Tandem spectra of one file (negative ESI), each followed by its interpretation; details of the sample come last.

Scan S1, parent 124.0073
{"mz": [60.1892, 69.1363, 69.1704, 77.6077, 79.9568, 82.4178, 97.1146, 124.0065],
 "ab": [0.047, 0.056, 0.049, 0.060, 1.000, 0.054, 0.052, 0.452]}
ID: Likely formula C2H7NO3S ([M-H]-, ion C2H6NO3S-). This scan alone may not settle the call. (p = 0.88). Retention time: 574 s. Collision energy 35.
Candidates for C2H7NO3S [M-H]-, with the chance of each: Taurine, NCCS(=O)(=O)O, p=19% | not listed, p=81%

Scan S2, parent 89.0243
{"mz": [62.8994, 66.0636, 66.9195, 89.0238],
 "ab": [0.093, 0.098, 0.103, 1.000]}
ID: The ion is C3H5O3-. This scan alone may not settle the call. Retention time: 575 s. Collision energy 35.

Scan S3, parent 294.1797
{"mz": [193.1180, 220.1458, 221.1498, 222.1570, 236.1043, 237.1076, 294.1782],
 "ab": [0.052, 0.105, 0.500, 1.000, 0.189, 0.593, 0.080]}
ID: The ion is C17H25O4-. The selected precursor is its M+1 isotope peak. Retention time: 576 s. Collision energy 35.

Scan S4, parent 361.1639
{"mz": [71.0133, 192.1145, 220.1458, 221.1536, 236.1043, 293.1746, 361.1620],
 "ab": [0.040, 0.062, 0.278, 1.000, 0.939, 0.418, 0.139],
 "ion": ["C3H3O2-", "", "C14H20O2-•", "C14H21O2-", "C13H16O4-•", "C17H25O4-", "precursor"]}
ID: Tentatively CC(C)(C)C1=CC(O)(CCC(=O)O)C=C(C(C)(C)C)C1=O (C17H26O4, [M-H+HCOONa]-). Another ion of the same compound would help confirm this. (p = 0.64). Retention time: 577 s. Collision energy 35.

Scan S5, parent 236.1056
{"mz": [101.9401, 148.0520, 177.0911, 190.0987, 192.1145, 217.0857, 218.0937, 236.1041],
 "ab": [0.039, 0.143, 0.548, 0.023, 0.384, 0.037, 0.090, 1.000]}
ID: Neutral losses: H2O to 218.0937, CO2 to 192.1145. Ranked ion formulas (unconfirmed): C10H19ClNO3- (score 0.14, explains 83%). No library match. Retention time: 577 s. Collision energy 35.

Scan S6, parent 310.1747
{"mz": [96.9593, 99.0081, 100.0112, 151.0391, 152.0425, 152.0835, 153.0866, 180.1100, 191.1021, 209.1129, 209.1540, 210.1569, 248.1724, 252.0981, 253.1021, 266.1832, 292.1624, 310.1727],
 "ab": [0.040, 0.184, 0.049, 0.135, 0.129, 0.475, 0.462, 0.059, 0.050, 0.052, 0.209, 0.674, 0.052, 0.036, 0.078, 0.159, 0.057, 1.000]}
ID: The ion is C17H25O5-. The selected precursor is its M+1 isotope peak. Retention time: 578 s. Collision energy 35.

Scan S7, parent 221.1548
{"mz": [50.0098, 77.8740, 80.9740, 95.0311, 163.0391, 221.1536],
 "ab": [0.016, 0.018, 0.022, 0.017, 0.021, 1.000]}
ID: Best ion formula, uncertain: C14H21O2-. May be an in-source fragment. Retention time: 578 s. Collision energy 35.

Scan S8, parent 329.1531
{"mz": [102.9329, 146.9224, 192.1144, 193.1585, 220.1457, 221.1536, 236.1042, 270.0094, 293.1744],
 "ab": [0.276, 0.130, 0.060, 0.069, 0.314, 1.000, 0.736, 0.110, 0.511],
 "ion": ["", "", "", "C13H21O-", "C14H20O2-•", "C14H21O2-", "", "", "C17H25O4-"]}
ID: Best ion formula, uncertain: C17H26ClO4-. (p = 0.71). Retention time: 578 s. Collision energy 35.

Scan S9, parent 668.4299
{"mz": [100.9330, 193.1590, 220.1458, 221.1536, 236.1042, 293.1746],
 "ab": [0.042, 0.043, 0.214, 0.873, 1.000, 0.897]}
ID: Ranked ion formulas (unconfirmed): C38H58N3O7- (score 0.29, explains 91%). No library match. Retention time: 578 s. Collision energy 35.

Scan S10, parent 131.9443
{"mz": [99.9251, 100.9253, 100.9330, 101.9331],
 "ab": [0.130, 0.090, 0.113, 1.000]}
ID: Likely inorganic or metal-containing ion. (p = 0.80). Retention time: 580 s. Collision energy 35.

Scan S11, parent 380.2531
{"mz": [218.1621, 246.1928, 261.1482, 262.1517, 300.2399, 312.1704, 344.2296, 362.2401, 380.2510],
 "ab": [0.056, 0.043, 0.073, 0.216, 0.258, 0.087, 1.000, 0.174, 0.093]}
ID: The ion is C22H35O5-. The selected precursor is its M+1 isotope peak. Retention time: 582 s. Collision energy 35.

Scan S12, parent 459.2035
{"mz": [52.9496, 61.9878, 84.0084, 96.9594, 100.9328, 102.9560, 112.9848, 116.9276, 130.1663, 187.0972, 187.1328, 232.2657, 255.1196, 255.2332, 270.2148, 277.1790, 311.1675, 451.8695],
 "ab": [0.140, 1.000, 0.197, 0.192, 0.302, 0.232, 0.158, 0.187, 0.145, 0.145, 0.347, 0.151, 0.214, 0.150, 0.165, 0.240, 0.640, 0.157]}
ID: Best ion formula, uncertain: C25H31O8-. This scan alone may not settle the call. Some main peaks are unassigned, so the spectrum may be mixed. Retention time: 583 s. Collision energy 35.

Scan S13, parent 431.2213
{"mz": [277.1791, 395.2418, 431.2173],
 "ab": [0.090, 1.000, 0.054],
 "ion": ["C17H25O3-", "C22H35O6-", "precursor"]}
ID: Best ion formula, uncertain: C22H36ClO6-. This scan alone may not settle the call. (p = 0.79). Retention time: 585 s. Collision energy 35.

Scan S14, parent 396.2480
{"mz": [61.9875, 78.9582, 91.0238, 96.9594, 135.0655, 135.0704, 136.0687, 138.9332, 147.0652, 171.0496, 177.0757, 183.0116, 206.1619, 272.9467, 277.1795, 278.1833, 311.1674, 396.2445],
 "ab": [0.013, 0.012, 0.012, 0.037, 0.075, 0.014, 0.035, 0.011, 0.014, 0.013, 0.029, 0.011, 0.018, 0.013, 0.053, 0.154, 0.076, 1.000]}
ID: The ion is C22H35O6-. The selected precursor is its M+1 isotope peak. Retention time: 585 s. Collision energy 35.

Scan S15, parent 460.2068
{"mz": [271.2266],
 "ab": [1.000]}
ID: Best ion formula, uncertain: C25H31O8-. The selected precursor is its M+1 isotope peak. Retention time: 585 s. Collision energy 35.

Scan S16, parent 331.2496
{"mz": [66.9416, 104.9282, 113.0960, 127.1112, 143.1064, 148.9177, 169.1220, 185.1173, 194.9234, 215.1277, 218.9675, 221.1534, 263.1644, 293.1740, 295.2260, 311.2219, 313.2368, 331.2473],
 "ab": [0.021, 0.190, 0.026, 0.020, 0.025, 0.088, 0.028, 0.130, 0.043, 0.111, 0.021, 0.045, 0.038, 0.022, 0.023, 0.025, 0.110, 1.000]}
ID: Likely formula C18H36O5 ([M-H]-, ion C18H35O5-). Retention time: 585 s. Collision energy 35.

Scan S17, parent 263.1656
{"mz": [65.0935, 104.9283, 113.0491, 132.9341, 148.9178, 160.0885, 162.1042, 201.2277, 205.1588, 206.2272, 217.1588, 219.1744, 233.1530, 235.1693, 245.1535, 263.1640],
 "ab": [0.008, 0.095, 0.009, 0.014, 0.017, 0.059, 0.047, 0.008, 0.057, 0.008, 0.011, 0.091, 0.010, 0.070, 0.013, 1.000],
 "ion": ["", "", "", "", "", "C11H12O-•", "C11H14O-•", "", "C14H21O-", "", "C15H21O-", "C15H23O-", "C15H21O2-", "C15H23O2-", "C16H21O2-", "precursor"]}
ID: The ion is C16H23O3-. May be an in-source fragment. (p = 0.99). Retention time: 585 s. Collision energy 35.

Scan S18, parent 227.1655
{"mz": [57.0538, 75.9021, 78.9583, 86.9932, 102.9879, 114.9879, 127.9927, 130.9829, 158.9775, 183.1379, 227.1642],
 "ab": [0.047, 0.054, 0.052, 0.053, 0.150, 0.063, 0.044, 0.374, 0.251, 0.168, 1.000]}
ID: Best ion formula, uncertain: C13H23O3-. Retention time: 586 s. Collision energy 35.

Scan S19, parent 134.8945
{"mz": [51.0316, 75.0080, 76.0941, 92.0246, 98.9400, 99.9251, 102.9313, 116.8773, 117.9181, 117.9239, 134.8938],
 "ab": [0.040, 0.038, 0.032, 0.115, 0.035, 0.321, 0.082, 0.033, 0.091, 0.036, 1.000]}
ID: Likely inorganic or metal-containing ion. (p = 0.80). Retention time: 587 s. Collision energy 35.

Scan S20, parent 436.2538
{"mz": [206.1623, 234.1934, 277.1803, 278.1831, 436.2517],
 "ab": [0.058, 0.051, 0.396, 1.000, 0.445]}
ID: Likely formula C23H36N2O6 ([M-H]-, ion C23H35N2O6-). The selected precursor is its M+1 isotope peak. (p = 0.88). Retention time: 588 s. Collision energy 35.

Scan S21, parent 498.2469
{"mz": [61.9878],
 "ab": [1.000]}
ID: Best ion formula, uncertain: C26H35F3NO5-. Another ion of the same compound would help confirm this. (p = 0.65). Retention time: 588 s. Collision energy 35.

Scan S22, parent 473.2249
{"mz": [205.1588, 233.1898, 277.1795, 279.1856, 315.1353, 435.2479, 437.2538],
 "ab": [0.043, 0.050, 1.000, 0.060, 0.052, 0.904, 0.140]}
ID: Likely formula C23H36N2O6 ([M+Cl]-, ion C23H36ClN2O6-). The selected precursor is its M+2 isotope peak. (p = 0.78). Retention time: 588 s. Collision energy 35.

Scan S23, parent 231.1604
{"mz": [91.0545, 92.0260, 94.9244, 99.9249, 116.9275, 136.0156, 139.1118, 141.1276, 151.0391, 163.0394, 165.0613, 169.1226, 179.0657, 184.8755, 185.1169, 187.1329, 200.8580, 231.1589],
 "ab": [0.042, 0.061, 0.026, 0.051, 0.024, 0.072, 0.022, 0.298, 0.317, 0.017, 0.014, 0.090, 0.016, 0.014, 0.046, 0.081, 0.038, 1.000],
 "ion": ["C7H7-", "C6H4O-•", "", "", "", "", "C9H15O-", "C9H17O-", "", "", "", "C10H17O2-", "", "", "C10H17O3-", "C10H19O3-", "", "precursor"]}
ID: Best ion formula, uncertain: C12H23O4-. (p = 0.53). Retention time: 588 s. Collision energy 35.

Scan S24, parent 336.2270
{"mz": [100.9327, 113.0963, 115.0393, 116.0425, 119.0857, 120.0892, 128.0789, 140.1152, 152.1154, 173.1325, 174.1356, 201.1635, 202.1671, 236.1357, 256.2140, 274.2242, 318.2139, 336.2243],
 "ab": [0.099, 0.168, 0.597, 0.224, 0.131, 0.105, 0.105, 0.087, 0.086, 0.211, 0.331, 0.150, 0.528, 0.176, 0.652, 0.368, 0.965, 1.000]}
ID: The ion is C20H31O4-. The selected precursor is its M+1 isotope peak. Retention time: 590 s. Collision energy 35.

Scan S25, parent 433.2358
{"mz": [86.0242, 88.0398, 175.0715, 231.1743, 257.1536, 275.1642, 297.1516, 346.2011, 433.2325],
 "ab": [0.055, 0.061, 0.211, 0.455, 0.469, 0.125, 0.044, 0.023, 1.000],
 "ion": ["C3H4NO2-", "C3H6NO2-", "C6H11N2O4-", "C16H23O-", "C17H21O2-", "C17H23O3-", "", "C20H28NO4-", "precursor"]}
ID: Best ion formula, uncertain: C23H33N2O6-. (p = 0.84). Retention time: 591 s. Collision energy 35.

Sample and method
Organism: Homo sapiens
Acquired on: Thermo Fusion Tribrid Orbitrap
Material: colon biopsy
Treatment: before FMT-AID
Clinical group: ulcerative colitis
Run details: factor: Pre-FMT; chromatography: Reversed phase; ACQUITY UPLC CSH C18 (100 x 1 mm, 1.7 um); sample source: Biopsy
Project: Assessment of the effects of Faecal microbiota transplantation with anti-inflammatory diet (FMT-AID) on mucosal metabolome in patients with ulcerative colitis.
